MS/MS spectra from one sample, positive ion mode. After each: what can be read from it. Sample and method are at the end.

{"spectrum_id": "F1", "precursor": 496.4232, "precursor_charge": "1+", "mz_array": [57.071, 71.087, 73.066, 83.086, 85.102, 89.060, 97.102, 99.118, 107.071, 111.118, 117.091, 133.086, 177.112, 283.176], "intensity_array": [25, 27, 6, 3, 21, 100, 4, 2, 4, 3, 3, 48, 10, 3], "label": ["C4H9+", "C5H11+", "C4H9O+", "", "C6H13+", "", "", "", "", "", "", "", "", ""]}
ID: [M+NH4]+ of C26H54O7; a weak lead is 3,6,9,12,15,18-Hexaoxadotriacontan-1-ol, CCCCCCCCCCCCCCOCCOCCOCCOCCOCCOCCO or something close to it. Class: Organooxygen compounds. Retention time: 79.4 min.
Ranked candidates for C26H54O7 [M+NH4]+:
  3,6,9,12,15,18-Hexaoxadotriacontan-1-ol, CCCCCCCCCCCCCCOCCOCCOCCOCCOCCOCCO: 59%
  not listed: 41%

{"spectrum_id": "F2", "precursor": 540.4500, "mz_array": [57.071, 71.087, 73.066, 83.086, 85.102, 87.045, 89.060, 117.092, 133.086, 164.071, 177.113, 292.948, 334.667, 533.056], "intensity_array": [25, 25, 4, 4, 17, 4, 100, 4, 53, 3, 14, 3, 3, 3], "label": ["C4H9+", "C5H11+", "C4H9O+", "", "C6H13+", "", "", "", "", "", "", "", "", ""]}
ID: [M+NH4]+ of C28H58O8; a weak lead is CCCCCCCCCCCCCCOCCOCCOCCOCCOCCOCCOCCO or something close to it. Class: Organooxygen compounds. Retention time: 79.4 min.
Ranked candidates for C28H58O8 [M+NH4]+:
  CCCCCCCCCCCCCCOCCOCCOCCOCCOCCOCCOCCO: 61%
  not listed: 39%

{"spectrum_id": "F3", "precursor": 639.5691, "precursor_charge": "1+", "mz_array": [70.066, 115.087, 116.071, 133.097, 141.066, 159.077, 347.306, 351.300, 352.284, 365.316, 366.300, 371.326, 383.326, 420.265], "intensity_array": [31, 100, 8, 4, 3, 3, 6, 4, 3, 16, 8, 3, 9, 7], "label": ["C4H8N+", "C5H11N2O+", "C5H10NO2+", "", "", "", "", "", "", "", "", "", "", ""]}
ID: C38H75N2O5+; most likely C38H74N2O5 as [M+H]+. No structure assigned. Class: Carboxylic acids and derivatives. Retention time: 79.4 min.
Ranked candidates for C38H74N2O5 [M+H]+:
  CCCCCCCCCCCCCCCCC(=O)OC(CCCCCCCCCCCCC)CC(=O)NC(CCCN)C(=O)O (in silico): 8%
  CCCCCCCCCCCCCCCCC(=O)OC(CCCCCCCC)CCCCCCC(=O)NC(CCCN)C(=O)O: 3%
  CC(C)CCCCCCCCCCCCCC(=O)OC(CCCCCCCCCCC(C)C)CC(=O)NC(CCCN)C(=O)O (in silico): 3%
  not listed: 86%

{"spectrum_id": "F4", "precursor": 496.4226, "precursor_charge": "1+", "mz_array": [57.071, 69.071, 71.086, 73.066, 83.086, 85.102, 89.060, 97.102, 107.071, 111.117, 117.091, 133.086, 177.112, 283.176], "intensity_array": [26, 3, 27, 5, 4, 20, 100, 4, 3, 2, 2, 47, 10, 4], "label": ["C4H9+", "", "C5H11+", "C4H9O+", "C6H11+", "C6H13+", "", "C7H13+", "", "", "", "", "", ""]}
ID: [M+NH4]+ of C26H54O7; a weak lead is 3,6,9,12,15,18-Hexaoxadotriacontan-1-ol, CCCCCCCCCCCCCCOCCOCCOCCOCCOCCOCCO or something close to it. Class: Organooxygen compounds. Retention time: 79.4 min.
Ranked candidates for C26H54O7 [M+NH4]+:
  3,6,9,12,15,18-Hexaoxadotriacontan-1-ol, CCCCCCCCCCCCCCOCCOCCOCCOCCOCCOCCO: 58%
  not listed: 42%

{"spectrum_id": "F5", "precursor": 625.5537, "precursor_charge": "1+", "mz_array": [70.066, 115.087, 116.071, 133.097, 159.077, 333.291, 347.306, 351.301, 352.285, 365.316, 366.300, 369.311, 371.328, 383.327], "intensity_array": [31, 100, 8, 3, 3, 5, 3, 13, 6, 9, 4, 7, 3, 5], "label": ["C4H8N+", "C5H11N2O+", "C5H10NO2+", "", "", "", "", "", "", "", "", "", "", ""]}
ID: [M+H]+ of C37H72N2O5; a weak lead is CCCCCCCCCCCCCCCC(=O)OC(CCCCCCCCCCCCC)CC(=O)NC(CCCN)C(=O)O or something close to it. Class: Carboxylic acids and derivatives. Retention time: 79.4 min.
Ranked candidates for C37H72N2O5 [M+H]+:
  CCCCCCCCCCCCCCCC(=O)OC(CCCCCCCCCCCCC)CC(=O)NC(CCCN)C(=O)O: 42%
  CCCCCCCCCCCCCCCC(=O)OC(CCCCCCCC)CCCCCCC(=O)NC(CCCN)C(=O)O: 4%
  not listed: 54%

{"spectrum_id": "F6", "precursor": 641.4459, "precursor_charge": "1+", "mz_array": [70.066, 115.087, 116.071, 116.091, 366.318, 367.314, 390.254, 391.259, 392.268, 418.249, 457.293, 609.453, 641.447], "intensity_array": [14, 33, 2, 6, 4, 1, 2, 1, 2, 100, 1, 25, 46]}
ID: Fragments with one fitting formula: 115.087 C5H11N2O+, 70.066 C4H8N+. Formula: undetermined. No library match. Retention time: 79.4 min.

{"spectrum_id": "F7", "precursor": 625.5548, "precursor_charge": "1+", "mz_array": [70.066, 115.087, 116.071, 133.097, 141.066, 159.077, 333.291, 347.306, 351.300, 352.285, 365.316, 366.301, 369.311, 383.327], "intensity_array": [34, 100, 8, 3, 3, 2, 5, 3, 12, 6, 8, 5, 7, 5], "label": ["C4H8N+", "C5H11N2O+", "C5H10NO2+", "", "", "", "", "", "", "", "", "", "", ""]}
ID: [M+H]+ of C37H72N2O5; a weak lead is CCCCCCCCCCCCCCCC(=O)OC(CCCCCCCCCCCCC)CC(=O)NC(CCCN)C(=O)O or something close to it. Class: Carboxylic acids and derivatives. Retention time: 79.4 min.
Ranked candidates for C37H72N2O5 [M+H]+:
  CCCCCCCCCCCCCCCC(=O)OC(CCCCCCCCCCCCC)CC(=O)NC(CCCN)C(=O)O: 42%
  CCCCCCCCCCCCCCCC(=O)OC(CCCCCCCC)CCCCCCC(=O)NC(CCCN)C(=O)O: 4%
  not listed: 54%

{"spectrum_id": "F8", "precursor": 452.3962, "precursor_charge": "1+", "mz_array": [57.071, 69.071, 71.086, 73.066, 85.102, 89.060, 97.102, 107.071, 111.117, 133.086, 151.097, 177.112, 195.123, 239.149], "intensity_array": [28, 3, 27, 4, 20, 100, 4, 4, 3, 46, 4, 6, 3, 8], "label": ["C4H9+", "", "C5H11+", "C4H9O+", "C6H13+", "", "", "", "", "", "C6H15O4+", "", "", ""]}
ID: [M+NH4]+ of C24H50O6; a weak lead is CCCCCCCCCCCCCCOCCOCCOCCOCCOCCO or something close to it. Class: Organooxygen compounds. Retention time: 79.4 min.
Ranked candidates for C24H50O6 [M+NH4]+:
  CCCCCCCCCCCCCCOCCOCCOCCOCCOCCO: 55%
  not listed: 45%

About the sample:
Sample origin: Streptomyces coelicolor
MS platform: Diones UltiMate 3000
Preparation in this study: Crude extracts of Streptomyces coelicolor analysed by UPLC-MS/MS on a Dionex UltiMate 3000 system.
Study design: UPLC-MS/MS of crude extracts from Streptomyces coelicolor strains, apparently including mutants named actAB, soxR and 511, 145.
Dataset: Streptomyces data August 2019
Repository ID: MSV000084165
